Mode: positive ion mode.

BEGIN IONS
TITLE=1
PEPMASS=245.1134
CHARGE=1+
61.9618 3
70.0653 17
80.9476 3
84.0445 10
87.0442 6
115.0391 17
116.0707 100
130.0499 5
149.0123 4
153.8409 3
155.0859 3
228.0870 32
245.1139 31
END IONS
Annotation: Tentatively gamma-Glutamylproline, NC(CCC(=O)N1CCCC1C(=O)O)C(=O)O (C10H16N2O5, [M+H]+). Eluted at 6.2 min.
Chance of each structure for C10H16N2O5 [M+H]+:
  gamma-Glutamylproline, NC(CCC(=O)N1CCCC1C(=O)O)C(=O)O, p=0.61
  Glu-Pro, NC(CCC(=O)O)C(=O)N1CCCC1C(=O)O, p=0.04
  not listed, p=0.35
Assigned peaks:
  245.1139: C10H17N2O5+ precursor
  228.0870: C10H14NO5+ (loss of NH3)
  130.0499: C5H8NO3+
  116.0707: C5H10NO2+
  115.0391: C5H7O3+
  87.0442: C4H7O2+
  84.0445: C4H6NO+
  70.0653: C4H8N+

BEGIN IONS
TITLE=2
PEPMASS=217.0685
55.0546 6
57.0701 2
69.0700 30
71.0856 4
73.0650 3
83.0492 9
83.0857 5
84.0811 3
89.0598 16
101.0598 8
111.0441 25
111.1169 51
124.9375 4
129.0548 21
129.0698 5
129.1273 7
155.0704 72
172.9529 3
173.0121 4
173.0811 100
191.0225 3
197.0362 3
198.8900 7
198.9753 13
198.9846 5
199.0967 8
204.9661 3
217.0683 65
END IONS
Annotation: Ion formula probably C7H14NaO6+. Another ion of the same compound would help confirm this. Eluted at 6.2 min.

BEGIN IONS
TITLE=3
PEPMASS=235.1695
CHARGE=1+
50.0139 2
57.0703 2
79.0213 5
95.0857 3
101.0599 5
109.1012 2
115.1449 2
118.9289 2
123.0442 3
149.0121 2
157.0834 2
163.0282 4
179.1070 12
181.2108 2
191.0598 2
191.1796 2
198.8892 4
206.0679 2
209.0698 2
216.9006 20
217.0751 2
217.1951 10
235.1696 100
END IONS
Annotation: Ion formula probably C15H23O2+. This scan alone may not settle the call. Eluted at 6.2 min.

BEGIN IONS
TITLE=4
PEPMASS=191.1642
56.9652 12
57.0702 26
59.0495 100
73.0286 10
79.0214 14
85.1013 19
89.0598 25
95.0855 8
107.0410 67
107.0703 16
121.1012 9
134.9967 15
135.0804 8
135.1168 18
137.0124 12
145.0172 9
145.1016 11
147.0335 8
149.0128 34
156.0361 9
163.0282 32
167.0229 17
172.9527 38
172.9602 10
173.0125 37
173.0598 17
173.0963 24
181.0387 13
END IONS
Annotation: Ion C10H23O3+, likely [M+H]+ of C10H22O3; structure open. Eluted at 6.2 min.

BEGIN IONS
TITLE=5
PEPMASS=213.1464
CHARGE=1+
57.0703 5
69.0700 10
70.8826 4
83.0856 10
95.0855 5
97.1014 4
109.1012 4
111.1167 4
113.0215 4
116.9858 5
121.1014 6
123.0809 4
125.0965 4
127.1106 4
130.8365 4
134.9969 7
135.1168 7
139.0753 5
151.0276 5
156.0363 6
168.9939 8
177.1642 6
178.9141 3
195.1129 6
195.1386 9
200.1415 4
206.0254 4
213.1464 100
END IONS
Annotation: Ion formula probably C10H22NaO3+. Another ion of the same compound would help confirm this. Eluted at 6.2 min.

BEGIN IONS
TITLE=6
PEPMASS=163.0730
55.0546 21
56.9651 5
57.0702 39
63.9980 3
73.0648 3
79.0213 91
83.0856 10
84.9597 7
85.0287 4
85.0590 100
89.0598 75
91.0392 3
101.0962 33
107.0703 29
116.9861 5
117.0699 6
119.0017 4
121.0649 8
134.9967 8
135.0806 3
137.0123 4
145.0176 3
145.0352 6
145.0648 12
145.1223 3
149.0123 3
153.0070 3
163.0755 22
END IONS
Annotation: Ion C10H11O2+, likely [M+H]+ of C10H10O2; structure open. Some main peaks are unassigned, so the spectrum may be mixed. Eluted at 6.2 min.

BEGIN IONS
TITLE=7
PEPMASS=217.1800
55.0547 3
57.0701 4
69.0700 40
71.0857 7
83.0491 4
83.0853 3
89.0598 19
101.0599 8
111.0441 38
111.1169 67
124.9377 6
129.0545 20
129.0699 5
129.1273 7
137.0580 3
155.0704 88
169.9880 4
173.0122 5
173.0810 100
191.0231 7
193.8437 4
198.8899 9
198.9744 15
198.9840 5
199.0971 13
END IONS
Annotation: Ion C12H25O3+, likely [M+H]+ of C12H24O3; structure open. Eluted at 6.2 min.

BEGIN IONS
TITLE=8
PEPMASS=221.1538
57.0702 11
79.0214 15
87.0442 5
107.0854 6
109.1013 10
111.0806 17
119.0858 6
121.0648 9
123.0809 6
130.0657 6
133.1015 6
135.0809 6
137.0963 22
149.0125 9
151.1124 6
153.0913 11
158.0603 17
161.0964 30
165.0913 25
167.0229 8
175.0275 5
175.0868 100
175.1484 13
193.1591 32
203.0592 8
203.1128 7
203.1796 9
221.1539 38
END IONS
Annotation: Ion C14H21O2+, likely [M+H]+ of C14H20O2; structure open. Eluted at 6.2 min.
Assigned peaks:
  221.1539: C14H21O2+ precursor
  193.1591: C13H21O+ (loss of CO)
  175.1484: C13H19+ (loss of CH2O2)
  165.0913: C10H13O2+ (loss of C4H8)
  161.0964: C11H13O+ (loss of C3H8O)
  153.0913: C9H13O2+ (loss of C5H8)
  151.1124: C10H15O+ (loss of C4H6O)
  137.0963: C9H13O+ (loss of C5H8O)
  135.0809: C9H11O+ (loss of C5H10O)
  133.1015: C10H13+ (loss of C4H8O2)
  123.0809: C8H11O+ (loss of C6H10O)
  121.0648: C8H9O+
  119.0858: C9H11+
  111.0806: C7H11O+
  109.1013: C8H13+
  107.0854: C8H11+
  87.0442: C4H7O2+
  57.0702: C4H9+

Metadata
Listed for the study as a whole: Synechococcus, environmental samples
Acquired on: Q Exactive HF
Preparation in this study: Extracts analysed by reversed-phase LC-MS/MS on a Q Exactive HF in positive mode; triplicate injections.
Method: positive mode LC-MS/MS, Q Exactive HF
Material: algae extract
Project: DOM Interlab-LCMS 2021 - Lab24
Accession: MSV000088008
